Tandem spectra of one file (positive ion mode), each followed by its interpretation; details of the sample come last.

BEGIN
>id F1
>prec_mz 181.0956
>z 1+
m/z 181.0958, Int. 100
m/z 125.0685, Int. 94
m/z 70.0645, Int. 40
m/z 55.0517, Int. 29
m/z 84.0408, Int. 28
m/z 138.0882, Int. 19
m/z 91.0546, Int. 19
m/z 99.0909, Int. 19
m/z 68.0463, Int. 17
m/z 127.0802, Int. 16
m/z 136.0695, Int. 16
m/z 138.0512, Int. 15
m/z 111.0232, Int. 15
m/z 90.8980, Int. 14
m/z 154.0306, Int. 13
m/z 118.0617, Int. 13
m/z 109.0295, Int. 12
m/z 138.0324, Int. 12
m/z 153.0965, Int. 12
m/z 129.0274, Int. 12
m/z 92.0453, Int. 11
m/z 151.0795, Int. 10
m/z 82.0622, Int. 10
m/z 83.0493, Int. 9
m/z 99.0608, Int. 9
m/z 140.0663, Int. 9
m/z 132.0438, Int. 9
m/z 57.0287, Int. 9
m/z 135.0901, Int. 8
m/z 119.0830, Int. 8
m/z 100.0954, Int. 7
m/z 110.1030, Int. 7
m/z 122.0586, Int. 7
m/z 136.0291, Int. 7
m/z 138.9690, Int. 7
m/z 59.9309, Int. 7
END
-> Composition C9H13N2O2+; not identified further. This scan alone may not settle the call. Some main peaks are unassigned, so the spectrum may be mixed. It comes off at 0.5 min.

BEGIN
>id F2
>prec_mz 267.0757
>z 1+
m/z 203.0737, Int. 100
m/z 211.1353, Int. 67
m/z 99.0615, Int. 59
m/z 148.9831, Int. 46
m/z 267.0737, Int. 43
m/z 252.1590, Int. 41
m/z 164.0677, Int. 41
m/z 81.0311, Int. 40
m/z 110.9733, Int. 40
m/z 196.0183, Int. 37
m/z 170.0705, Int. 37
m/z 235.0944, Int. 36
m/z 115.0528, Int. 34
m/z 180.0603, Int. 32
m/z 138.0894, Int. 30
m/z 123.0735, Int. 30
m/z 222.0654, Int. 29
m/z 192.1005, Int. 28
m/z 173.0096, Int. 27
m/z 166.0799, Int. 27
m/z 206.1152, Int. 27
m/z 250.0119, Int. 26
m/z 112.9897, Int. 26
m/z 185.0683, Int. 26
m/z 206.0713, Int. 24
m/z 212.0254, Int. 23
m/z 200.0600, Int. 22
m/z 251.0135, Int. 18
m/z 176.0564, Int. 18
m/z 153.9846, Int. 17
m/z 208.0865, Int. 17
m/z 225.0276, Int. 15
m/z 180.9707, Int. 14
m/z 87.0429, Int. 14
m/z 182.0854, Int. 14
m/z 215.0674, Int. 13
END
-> Tentative composition C10H16N2NaO3S+. This scan alone may not settle the call. Estimated probability 0.69. It comes off at 0.5 min.
Fragment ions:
81.0311 C3H6NaO+
87.0429 C4H7O2+
164.0677 C7H11NNaO2+
192.1005 C9H15NNaO2+
203.0737 C9H15O3S+
225.0276 C7H10N2NaO3S+
267.0737 C10H16N2NaO3S+ precursor
Ranked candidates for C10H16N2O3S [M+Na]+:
Cyclo(L-Pro-OMet), C[S+]([O-])CCC1NC(=O)C2CCCN2C1=O 26%
not listed 74%

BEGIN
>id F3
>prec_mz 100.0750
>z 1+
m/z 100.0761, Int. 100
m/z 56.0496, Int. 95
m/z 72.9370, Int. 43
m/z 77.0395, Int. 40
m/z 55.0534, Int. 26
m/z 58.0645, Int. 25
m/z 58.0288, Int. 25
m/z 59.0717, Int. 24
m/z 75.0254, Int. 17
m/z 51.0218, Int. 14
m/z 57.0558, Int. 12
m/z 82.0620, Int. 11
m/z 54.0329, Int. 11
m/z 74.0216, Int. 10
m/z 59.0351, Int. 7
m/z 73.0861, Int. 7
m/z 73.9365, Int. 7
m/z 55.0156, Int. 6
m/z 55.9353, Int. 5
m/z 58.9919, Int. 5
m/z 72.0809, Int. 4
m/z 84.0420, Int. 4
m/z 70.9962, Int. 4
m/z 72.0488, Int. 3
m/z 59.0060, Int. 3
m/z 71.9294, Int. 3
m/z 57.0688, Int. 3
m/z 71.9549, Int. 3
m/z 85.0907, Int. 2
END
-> C5H10NO+; most likely C5H9NO as [M+H]+. No structure assigned. Estimated probability 0.78. It comes off at 0.7 min.
Fragment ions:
51.0218 C4H3+
54.0329 C3H4N+
55.0534 C4H7+
56.0496 C3H6N+
58.0288 C2H4NO+
58.0645 C3H8N+
72.0809 C4H10N+
100.0761 C5H10NO+ precursor

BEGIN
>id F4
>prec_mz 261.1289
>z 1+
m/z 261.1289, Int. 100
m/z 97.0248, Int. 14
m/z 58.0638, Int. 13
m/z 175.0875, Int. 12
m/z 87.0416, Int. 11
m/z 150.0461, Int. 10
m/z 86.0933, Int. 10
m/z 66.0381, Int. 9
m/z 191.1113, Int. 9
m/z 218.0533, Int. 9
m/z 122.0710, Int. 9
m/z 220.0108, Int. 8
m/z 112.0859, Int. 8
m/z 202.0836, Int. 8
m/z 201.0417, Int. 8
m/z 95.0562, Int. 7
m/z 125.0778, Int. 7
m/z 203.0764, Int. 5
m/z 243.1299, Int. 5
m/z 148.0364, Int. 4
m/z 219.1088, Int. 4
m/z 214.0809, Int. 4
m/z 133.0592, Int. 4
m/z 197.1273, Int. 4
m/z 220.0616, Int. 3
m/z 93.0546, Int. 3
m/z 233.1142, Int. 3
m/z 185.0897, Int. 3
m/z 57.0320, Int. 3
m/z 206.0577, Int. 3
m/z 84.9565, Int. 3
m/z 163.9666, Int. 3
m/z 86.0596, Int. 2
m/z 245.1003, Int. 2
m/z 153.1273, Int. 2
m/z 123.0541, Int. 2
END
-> Small ions: 86.0596 C4H8NO+, 58.0638 C3H8N+, 57.0320 C3H5O+. It comes off at 0.7 min.

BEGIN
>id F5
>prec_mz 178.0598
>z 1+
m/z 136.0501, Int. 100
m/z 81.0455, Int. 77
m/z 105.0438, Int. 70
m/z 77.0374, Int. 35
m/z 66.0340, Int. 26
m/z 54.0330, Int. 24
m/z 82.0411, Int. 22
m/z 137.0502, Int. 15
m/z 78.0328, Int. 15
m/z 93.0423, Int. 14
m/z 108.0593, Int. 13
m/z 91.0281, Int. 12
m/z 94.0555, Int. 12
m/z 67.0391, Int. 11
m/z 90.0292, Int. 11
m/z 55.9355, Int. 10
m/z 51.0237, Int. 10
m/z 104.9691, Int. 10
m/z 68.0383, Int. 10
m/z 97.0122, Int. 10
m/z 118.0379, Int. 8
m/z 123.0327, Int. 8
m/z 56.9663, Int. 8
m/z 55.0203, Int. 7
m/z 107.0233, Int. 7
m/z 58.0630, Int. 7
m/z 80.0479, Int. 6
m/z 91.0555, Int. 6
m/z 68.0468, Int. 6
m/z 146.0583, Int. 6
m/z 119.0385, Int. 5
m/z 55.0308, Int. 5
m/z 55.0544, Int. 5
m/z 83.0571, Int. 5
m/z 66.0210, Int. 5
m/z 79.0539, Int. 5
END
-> Tentative composition C8H8N3O2+. Estimated probability 0.59. It comes off at 0.8 min.
Fragment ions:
51.0237 C4H3+
54.0330 C3H4N+
66.0340 C4H4N+
77.0374 C6H5+
78.0328 C5H4N+
79.0539 C6H7+
80.0479 C5H6N+
81.0455 C4H5N2+
91.0281 C5H3N2+
91.0555 C7H7+
105.0438 C6H5N2+
107.0233 C5H3N2O+
136.0501 C6H6N3O+

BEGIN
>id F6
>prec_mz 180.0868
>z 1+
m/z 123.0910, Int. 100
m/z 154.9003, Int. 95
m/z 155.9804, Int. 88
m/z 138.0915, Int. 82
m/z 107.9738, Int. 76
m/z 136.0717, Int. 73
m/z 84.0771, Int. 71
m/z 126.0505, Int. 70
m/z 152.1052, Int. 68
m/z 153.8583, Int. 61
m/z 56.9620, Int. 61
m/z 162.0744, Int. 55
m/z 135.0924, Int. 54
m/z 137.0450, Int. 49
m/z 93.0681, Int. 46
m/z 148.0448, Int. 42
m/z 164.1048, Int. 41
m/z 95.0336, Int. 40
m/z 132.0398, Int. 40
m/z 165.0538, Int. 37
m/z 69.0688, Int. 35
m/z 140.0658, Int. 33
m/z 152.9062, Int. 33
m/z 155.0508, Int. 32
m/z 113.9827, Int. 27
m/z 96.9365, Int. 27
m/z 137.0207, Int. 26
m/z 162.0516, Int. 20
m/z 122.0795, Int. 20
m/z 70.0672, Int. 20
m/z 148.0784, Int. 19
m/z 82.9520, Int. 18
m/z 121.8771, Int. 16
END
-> Small ions: 122.0795 C4H12NO3+, 95.0336 C3H3N4+, 69.0688 C5H9+. It comes off at 0.8 min.

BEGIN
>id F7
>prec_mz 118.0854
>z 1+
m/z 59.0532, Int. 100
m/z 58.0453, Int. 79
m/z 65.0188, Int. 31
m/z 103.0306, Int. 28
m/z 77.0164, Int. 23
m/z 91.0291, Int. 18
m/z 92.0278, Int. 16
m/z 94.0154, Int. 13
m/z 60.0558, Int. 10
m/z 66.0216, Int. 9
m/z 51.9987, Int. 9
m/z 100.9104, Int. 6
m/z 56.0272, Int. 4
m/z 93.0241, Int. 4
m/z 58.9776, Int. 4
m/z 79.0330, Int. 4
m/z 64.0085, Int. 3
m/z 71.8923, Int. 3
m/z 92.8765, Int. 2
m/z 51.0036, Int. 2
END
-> Tentative composition C5H12NO2+. Some main peaks are unassigned, so the spectrum may be mixed. It comes off at 0.8 min.

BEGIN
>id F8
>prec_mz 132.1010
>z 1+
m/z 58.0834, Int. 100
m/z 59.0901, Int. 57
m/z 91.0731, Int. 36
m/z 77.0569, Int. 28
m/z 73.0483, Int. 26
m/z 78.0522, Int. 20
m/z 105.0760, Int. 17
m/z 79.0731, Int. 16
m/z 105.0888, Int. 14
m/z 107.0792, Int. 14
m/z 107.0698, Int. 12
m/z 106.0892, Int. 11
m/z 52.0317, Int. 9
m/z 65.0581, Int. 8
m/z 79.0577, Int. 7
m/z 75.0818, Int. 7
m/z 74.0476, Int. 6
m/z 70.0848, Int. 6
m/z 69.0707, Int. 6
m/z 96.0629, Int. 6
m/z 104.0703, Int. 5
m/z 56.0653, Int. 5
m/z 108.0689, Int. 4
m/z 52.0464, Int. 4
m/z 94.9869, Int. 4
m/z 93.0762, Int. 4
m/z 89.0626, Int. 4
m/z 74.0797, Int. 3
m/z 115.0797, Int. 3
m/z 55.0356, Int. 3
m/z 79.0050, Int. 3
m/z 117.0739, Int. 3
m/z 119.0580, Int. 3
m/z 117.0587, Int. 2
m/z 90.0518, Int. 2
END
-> Tentative composition C6H14NO2+. This scan alone may not settle the call. Some main peaks are unassigned, so the spectrum may be mixed. It comes off at 0.9 min.

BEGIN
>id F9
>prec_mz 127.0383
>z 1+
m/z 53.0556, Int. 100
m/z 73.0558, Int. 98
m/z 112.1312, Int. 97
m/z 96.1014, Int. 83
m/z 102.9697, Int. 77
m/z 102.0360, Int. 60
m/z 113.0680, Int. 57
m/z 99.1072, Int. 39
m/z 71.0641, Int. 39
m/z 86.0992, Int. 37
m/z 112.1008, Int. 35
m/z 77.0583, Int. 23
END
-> Composition C6H7O3+; not identified further. This scan alone may not settle the call. It comes off at 0.9 min.

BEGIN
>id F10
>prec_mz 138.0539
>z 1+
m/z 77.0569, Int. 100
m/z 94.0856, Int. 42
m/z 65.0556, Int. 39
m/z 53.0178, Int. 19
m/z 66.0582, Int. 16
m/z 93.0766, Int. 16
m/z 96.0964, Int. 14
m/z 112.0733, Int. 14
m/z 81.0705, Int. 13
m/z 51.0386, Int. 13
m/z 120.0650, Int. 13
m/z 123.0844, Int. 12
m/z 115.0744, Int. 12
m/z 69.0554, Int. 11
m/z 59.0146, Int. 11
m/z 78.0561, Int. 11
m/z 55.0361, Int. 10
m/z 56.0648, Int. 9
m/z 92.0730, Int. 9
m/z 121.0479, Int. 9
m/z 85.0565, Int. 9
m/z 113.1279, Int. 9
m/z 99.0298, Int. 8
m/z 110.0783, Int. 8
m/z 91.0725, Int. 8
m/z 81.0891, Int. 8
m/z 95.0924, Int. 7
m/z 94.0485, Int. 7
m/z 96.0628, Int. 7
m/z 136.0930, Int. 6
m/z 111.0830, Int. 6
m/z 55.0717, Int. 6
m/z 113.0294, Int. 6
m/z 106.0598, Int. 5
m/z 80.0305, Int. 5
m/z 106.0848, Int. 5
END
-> Tentative composition C7H8NO2+. This scan alone may not settle the call. Some main peaks are unassigned, so the spectrum may be mixed. It comes off at 0.9 min.

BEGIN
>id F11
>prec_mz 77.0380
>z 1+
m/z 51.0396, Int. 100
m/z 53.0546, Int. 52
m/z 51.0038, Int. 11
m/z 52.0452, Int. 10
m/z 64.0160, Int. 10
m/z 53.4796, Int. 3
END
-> Tentative composition C6H5+. This ion alone may not settle the call. Some main peaks are unassigned, so the spectrum may be mixed. It comes off at 0.9 min.

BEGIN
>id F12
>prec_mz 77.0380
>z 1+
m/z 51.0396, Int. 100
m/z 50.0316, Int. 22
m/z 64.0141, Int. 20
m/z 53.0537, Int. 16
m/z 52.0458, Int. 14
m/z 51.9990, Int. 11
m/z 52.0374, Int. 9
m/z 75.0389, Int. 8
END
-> Tentative composition C6H5+. This ion alone may not settle the call. Some main peaks are unassigned, so the spectrum may be mixed. It comes off at 0.9 min.

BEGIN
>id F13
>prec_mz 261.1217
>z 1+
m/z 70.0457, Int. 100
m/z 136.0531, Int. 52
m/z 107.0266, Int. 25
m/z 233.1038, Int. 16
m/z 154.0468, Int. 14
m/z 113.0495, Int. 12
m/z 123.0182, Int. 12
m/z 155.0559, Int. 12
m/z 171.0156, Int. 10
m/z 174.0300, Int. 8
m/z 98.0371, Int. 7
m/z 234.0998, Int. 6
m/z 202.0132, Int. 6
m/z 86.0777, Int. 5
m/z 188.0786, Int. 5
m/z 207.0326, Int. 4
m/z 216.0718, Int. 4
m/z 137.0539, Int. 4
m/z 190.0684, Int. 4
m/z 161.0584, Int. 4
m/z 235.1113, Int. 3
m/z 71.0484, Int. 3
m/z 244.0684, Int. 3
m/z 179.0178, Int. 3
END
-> Composition C14H17N2O3+; not identified further. This scan alone may not settle the call. It comes off at 0.9 min.

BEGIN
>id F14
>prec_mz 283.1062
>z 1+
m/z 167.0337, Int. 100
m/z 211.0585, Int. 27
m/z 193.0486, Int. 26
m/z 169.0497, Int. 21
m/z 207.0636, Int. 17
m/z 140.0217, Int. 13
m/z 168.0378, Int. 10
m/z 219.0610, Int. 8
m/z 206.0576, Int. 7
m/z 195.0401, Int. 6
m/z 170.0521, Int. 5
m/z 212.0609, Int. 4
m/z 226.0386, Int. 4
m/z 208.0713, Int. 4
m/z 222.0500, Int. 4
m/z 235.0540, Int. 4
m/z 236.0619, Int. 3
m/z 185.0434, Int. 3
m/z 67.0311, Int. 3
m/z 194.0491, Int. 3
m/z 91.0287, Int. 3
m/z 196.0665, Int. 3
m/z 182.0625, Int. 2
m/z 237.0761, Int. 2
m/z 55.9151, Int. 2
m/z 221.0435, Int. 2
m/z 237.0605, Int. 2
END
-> Composition C16H15N2O3+; not identified further. This scan alone may not settle the call. Some main peaks are unassigned, so the spectrum may be mixed. It comes off at 1.0 min.

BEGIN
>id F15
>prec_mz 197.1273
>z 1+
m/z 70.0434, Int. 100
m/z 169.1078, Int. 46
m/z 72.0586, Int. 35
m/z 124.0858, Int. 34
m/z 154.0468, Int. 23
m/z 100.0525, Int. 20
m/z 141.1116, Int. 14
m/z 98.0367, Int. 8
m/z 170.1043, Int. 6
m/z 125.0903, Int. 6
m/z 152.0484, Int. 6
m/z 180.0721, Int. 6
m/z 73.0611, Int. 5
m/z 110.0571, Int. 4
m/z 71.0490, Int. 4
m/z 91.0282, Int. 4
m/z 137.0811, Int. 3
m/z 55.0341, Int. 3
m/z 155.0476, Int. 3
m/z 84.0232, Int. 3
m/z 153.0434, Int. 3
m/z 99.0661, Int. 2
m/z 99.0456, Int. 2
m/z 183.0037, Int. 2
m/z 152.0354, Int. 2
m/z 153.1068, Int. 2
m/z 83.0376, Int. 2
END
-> Composition C10H17N2O2+; not identified further. Some main peaks are unassigned, so the spectrum may be mixed. It comes off at 1.0 min.

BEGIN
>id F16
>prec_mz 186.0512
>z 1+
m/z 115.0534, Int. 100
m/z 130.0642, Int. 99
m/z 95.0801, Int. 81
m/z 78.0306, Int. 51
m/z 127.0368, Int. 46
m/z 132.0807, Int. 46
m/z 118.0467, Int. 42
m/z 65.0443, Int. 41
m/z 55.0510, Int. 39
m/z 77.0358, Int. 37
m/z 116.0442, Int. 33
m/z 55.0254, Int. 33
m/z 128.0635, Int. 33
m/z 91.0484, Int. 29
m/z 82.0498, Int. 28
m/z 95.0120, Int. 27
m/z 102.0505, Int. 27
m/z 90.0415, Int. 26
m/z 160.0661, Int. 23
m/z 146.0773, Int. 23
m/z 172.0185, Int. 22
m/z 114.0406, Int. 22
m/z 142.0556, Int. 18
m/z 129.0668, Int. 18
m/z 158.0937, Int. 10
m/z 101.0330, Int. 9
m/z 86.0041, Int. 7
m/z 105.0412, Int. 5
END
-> Composition C9H9NNaO2+; not identified further. This ion alone may not settle the call. Some main peaks are unassigned, so the spectrum may be mixed. It comes off at 1.1 min.

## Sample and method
Species: Antarctic bacteria
Instrument: Agilent QTOF
Run details: treatment: untreated control; medium: IMA
Study: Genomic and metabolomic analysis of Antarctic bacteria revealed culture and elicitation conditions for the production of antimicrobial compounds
